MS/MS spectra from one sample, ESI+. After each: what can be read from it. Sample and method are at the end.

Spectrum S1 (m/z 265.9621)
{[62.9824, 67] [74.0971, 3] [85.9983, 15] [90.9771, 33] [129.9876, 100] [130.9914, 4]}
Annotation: Reads as inorganic or metal-containing ion. Retention 12.2 min.

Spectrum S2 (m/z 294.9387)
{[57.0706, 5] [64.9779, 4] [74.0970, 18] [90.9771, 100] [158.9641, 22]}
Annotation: Reads as inorganic or metal-containing ion. Retention 12.2 min.

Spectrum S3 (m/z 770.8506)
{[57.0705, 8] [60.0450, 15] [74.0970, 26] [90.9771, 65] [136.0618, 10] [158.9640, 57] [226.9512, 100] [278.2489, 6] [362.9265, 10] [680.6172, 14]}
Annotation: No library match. Formula: undetermined. Low-mass fragments fit 136.0618 C5H6N5+, 74.0970 C4H12N+. Retention 12.3 min.

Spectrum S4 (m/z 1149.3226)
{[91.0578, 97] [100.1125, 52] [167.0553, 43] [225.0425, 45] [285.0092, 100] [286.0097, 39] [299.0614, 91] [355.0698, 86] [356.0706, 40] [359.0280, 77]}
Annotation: Reads as siloxane background ion. Retention 12.3 min.

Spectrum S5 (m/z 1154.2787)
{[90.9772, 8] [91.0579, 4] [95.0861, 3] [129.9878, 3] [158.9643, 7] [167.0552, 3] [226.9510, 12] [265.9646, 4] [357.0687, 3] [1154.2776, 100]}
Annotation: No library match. Formula: undetermined. Low-mass fragments fit 95.0861 C7H11+. Retention 12.3 min.

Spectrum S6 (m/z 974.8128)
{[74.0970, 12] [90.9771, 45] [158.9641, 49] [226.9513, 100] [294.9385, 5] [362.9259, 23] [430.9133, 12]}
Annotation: Reads as salt cluster ion (C14H10O24F6Na13+). Retention 12.2 min.

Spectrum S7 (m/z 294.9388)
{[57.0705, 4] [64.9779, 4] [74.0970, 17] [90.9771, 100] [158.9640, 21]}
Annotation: Reads as inorganic or metal-containing ion. Retention 12.3 min.

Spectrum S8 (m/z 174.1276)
{[57.0341, 4] [73.0290, 6] [102.0915, 4] [118.0652, 8](C8H8N+ (loss of C4H8)) [132.0809, 25](C9H10N+ (loss of C3H6)) [144.0802, 3](C10H10N+ (loss of C2H6)) [145.0884, 5] [148.0969, 5] [159.1046, 6](C11H13N+•) [174.1276, 100](C12H16N+ (precursor))}
Annotation: [M+H]+ of C12H15N; a weak lead is 2,2,4-Trimethyl-1,2-dihydroquinoline, CC1=CC(C)(C)Nc2ccccc21 or something close to it. A better scan would help confirm this. Retention 12.2 min.
Chance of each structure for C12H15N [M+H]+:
- 2,2,4-Trimethyl-1,2-dihydroquinoline, CC1=CC(C)(C)Nc2ccccc21 (0.35)
- none of these (0.65)

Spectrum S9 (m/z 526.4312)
{[57.0704, 7](C4H9+) [71.0860, 4](C5H11+) [74.0970, 20] [89.0602, 100] [129.9875, 4] [133.0860, 53] [177.1123, 12] [327.2003, 7] [442.3109, 6] [453.4110, 4]}
Annotation: Tentative composition C27H60NO8+. Class: Organooxygen compounds. Retention 12.3 min.
Chance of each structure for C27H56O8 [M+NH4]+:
- CCCCCCCCCCCCCOCCOCCOCCOCCOCCOCCOCCO (0.24)
- CC(C)CCCCCCCCCCOCCOCCOCCOCCOCCOCCOCCO (0.03)
- CCCCCCCCCCCC(C)OCCOCCOCCOCCOCCOCCOCCO (in silico) (0.03)
- none of these (0.70)

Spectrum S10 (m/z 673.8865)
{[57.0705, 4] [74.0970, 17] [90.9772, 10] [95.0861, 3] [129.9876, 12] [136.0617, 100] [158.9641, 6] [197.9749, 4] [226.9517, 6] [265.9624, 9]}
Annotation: Reads as inorganic or metal-containing ion. A better scan would help confirm this. Retention 12.2 min.

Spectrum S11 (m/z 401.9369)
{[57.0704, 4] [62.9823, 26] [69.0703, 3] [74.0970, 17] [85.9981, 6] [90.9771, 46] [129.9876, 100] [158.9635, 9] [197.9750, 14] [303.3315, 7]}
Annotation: Reads as inorganic or metal-containing ion. Retention 12.2 min.

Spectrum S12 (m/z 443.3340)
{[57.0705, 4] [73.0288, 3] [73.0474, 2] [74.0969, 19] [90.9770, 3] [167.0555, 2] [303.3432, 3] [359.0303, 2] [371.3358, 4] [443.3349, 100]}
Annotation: Tentative composition C23H48NaO6+. A better scan would help confirm this. Retention 12.2 min.

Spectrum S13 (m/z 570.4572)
{[57.0706, 10](C4H9+) [71.0861, 7](C5H11+) [74.0970, 24] [89.0602, 100](C4H9O2+) [133.0860, 47] [177.1119, 10](C8H17O4+) [303.3258, 8] [459.3015, 8] [512.4261, 9] [570.4572, 13](C29H64NO9+ (precursor))}
Annotation: Tentative composition C29H64NO9+. Class: Organooxygen compounds. Retention 12.2 min.

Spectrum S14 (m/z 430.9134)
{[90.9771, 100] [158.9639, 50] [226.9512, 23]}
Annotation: Reads as salt cluster ion (C6H6O12Na7+). Retention 12.2 min.

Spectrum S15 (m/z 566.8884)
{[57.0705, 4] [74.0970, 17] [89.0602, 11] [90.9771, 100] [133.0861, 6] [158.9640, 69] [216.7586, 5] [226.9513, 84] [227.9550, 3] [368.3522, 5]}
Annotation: Reads as inorganic or metal-containing ion. Retention 12.3 min.

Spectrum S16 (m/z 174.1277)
{[57.0340, 4] [73.0291, 6] [102.0915, 3] [104.0708, 4] [118.0651, 7](C8H8N+ (loss of C4H8)) [132.0809, 22](C9H10N+ (loss of C3H6)) [145.0881, 4] [148.0968, 6] [159.1041, 7](C11H13N+•) [174.1277, 100](C12H16N+ (precursor))}
Annotation: [M+H]+ of C12H15N; best candidate, uncertain: 2,2,4-Trimethyl-1,2-dihydroquinoline, CC1=CC(C)(C)Nc2ccccc21. A better scan would help confirm this. Retention 12.3 min.
Chance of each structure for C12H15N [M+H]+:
- 2,2,4-Trimethyl-1,2-dihydroquinoline, CC1=CC(C)(C)Nc2ccccc21 (0.53)
- 2,3,3a,4,5,6-hexahydro-1H-benzo[de]quinoline, c1cc2c3c(c1)NCCC3CCC2 (0.03)
- none of these (0.44)

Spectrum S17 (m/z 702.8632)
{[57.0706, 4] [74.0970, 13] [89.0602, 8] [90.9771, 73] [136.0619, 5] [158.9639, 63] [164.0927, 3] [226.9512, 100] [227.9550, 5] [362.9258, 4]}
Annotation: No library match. Formula: undetermined. Low-mass fragments fit 89.0602 C4H9O2+, 74.0970 C4H12N+. Retention 12.3 min.

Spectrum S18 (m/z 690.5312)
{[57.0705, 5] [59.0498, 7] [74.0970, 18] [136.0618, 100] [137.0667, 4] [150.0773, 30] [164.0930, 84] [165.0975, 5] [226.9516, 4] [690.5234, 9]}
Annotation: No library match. Formula: undetermined. Low-mass fragments fit 164.0930 C7H10N5+, 150.0773 C6H8N5+, 136.0618 C5H6N5+, 74.0970 C4H12N+. Often a marker: 136.0618 (protonated adenine); isomers are possible. Retention 12.2 min.

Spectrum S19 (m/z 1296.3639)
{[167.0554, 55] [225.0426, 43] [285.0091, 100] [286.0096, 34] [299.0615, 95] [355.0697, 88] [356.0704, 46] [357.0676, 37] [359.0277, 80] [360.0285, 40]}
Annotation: Reads as siloxane background ion. Retention 12.3 min.

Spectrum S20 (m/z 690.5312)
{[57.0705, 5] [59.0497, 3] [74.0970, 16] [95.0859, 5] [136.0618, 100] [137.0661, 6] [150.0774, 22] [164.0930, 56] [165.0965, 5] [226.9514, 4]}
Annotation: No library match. Formula: undetermined. Low-mass fragments fit 164.0930 C7H10N5+, 150.0774 C6H8N5+, 136.0618 C5H6N5+, 74.0970 C4H12N+. Often a marker: 136.0618 (protonated adenine); isomers are possible. Retention 12.3 min.

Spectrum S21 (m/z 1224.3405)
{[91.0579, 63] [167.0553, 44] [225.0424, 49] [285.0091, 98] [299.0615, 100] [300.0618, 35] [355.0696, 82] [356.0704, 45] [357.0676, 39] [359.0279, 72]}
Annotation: Reads as siloxane background ion. Retention 12.3 min.

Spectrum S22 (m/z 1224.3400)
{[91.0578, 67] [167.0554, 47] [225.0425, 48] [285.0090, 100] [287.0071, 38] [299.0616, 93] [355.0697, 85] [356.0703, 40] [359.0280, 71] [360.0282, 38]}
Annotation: Reads as siloxane background ion. Retention 12.2 min.

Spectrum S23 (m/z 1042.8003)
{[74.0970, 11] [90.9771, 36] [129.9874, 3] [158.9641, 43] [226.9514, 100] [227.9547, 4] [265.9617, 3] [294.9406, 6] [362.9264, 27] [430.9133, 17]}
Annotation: Reads as salt cluster ion (C15H11O26F6Na14+). Retention 12.3 min.

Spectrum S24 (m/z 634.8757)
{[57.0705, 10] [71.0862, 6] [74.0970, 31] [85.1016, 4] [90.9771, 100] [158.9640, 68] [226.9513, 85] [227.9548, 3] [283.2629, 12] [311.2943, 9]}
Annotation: Reads as inorganic or metal-containing ion. A better scan would help confirm this. Retention 12.2 min.

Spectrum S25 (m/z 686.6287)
{[57.0705, 27](C4H9+) [60.0450, 100](C2H6NO+) [67.0548, 18](C5H7+) [74.0970, 49](C4H12N+) [81.0704, 22](C6H9+) [95.0859, 26](C7H11+) [250.2529, 22](C17H32N+) [264.2677, 25] [268.2631, 31](C17H34NO+) [282.2788, 33](C18H36NO+)}
Annotation: Tentatively the lipid Cer 41:0;O5 (C41H83NO6, [M+H]+). Retention 12.2 min.

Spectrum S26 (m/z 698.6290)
{[57.0706, 32](C4H9+) [60.0451, 100](C2H6NO+) [67.0549, 21](C5H7+) [71.0863, 22](C5H11+) [74.0970, 80](C4H12N+) [81.0705, 27](C6H9+) [95.0860, 29](C7H11+) [278.2475, 31](C18H32NO+) [680.6187, 40](C42H82NO5+ (loss of H2O)) [681.6232, 20]}
Annotation: Tentatively the lipid Cer 42:1;O5 (C42H83NO6, [M+H]+). Retention 12.3 min.

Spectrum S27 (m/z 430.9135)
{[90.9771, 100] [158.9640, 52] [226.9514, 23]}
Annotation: Reads as salt cluster ion (C6H6O12Na7+). Retention 12.3 min.

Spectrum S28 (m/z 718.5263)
{[59.0499, 7](C3H7O+) [74.0970, 24](C4H12N+) [81.0704, 11](C6H9+) [95.0859, 20](C7H11+) [109.1015, 11](C8H13+) [123.1170, 8](C9H15+) [136.0618, 100](C5H6N5+) [137.1325, 8](C10H17+) [191.1791, 9](C14H23+) [535.3331, 10]}
Annotation: Tentative composition C43H68N5O4+. Retention 12.2 min.

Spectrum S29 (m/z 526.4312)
{[57.0706, 8](C4H9+) [74.0970, 24] [89.0601, 100] [90.0636, 5] [133.0860, 52] [177.1119, 11] [327.1998, 5] [402.2785, 5] [442.3116, 7] [471.3023, 6]}
Annotation: Tentative composition C27H60NO8+. Class: Organooxygen compounds. Retention 12.2 min.

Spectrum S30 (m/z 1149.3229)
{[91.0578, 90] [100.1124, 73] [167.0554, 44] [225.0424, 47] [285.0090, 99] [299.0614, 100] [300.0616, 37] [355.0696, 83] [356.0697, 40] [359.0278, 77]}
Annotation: Reads as siloxane background ion. Retention 12.2 min.

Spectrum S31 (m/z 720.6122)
{[57.0706, 12](C4H9+) [59.0499, 24](C3H7O+) [70.0656, 6](C4H8N+) [71.0861, 6](C5H11+) [74.0970, 61](C4H12N+) [115.0868, 40] [136.0619, 15] [303.3205, 7] [535.3337, 6] [720.6152, 100](C42H83NNaO6+ (precursor))}
Annotation: Tentative composition C42H83NNaO6+. Another ion of the same compound would help confirm this. Retention 12.2 min.

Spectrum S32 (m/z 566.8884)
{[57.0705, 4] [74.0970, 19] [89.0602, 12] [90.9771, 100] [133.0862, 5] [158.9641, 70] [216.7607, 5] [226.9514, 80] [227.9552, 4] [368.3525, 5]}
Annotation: Reads as inorganic or metal-containing ion. Retention 12.2 min.

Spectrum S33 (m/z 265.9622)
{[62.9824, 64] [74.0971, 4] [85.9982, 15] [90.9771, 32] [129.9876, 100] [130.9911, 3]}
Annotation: Reads as inorganic or metal-containing ion. Retention 12.3 min.

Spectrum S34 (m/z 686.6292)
{[57.0705, 27](C4H9+) [60.0451, 100](C2H6NO+) [74.0970, 68](C4H12N+) [81.0703, 23](C6H9+) [89.0602, 20] [95.0859, 31](C7H11+) [250.2527, 23](C17H32N+) [264.2691, 22](C18H34N+) [268.2631, 34](C17H34NO+) [282.2792, 37](C18H36NO+)}
Annotation: Tentatively the lipid Cer 41:0;O5 (C41H83NO6, [M+H]+). Retention 12.3 min.

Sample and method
Source given for the study: environmental samples
Mass spectrometer: Q Exactive HF
Preparation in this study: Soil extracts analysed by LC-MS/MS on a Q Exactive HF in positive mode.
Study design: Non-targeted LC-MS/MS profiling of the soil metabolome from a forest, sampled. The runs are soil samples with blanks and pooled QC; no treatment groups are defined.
Material: forest soil
Setting: forest
Method: positive mode LC-MS/MS, Q Exactive HF
Data set: Tuebingen Forest Soil Meta-Metabolome
Keywords: Soil, Meta-Metabolome
